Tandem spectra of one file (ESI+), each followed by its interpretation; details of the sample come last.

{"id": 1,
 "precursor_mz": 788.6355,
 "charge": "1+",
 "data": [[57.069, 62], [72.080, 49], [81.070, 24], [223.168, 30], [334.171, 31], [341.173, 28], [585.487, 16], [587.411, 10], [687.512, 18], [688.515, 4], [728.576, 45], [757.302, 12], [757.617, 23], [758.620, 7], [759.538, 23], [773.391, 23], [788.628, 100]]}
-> By mass alone: 81.070 C6H9+, 72.080 C4H10N+, 57.069 C4H9+. Elutes at 12.7 min.

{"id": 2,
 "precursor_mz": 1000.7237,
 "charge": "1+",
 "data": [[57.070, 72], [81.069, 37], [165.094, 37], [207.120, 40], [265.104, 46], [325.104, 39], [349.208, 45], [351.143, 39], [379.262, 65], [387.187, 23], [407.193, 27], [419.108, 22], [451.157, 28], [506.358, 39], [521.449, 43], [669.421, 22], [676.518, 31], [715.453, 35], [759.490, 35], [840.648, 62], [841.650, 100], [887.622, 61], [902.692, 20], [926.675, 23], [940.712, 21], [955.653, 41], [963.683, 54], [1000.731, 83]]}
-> By mass alone: 81.069 C6H9+, 57.070 C4H9+. Elutes at 12.7 min.

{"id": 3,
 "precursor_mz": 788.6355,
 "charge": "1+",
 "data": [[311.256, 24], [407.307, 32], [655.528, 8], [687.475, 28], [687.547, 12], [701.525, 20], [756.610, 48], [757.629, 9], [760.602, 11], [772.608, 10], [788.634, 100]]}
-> Ion formula probably C46H87NNaO7+. Another ion of the same compound would help confirm this. Elutes at 12.7 min.

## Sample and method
Source: Tunicata
Mass spectrometer: 6545 Q-TOF LC/MS
Preparation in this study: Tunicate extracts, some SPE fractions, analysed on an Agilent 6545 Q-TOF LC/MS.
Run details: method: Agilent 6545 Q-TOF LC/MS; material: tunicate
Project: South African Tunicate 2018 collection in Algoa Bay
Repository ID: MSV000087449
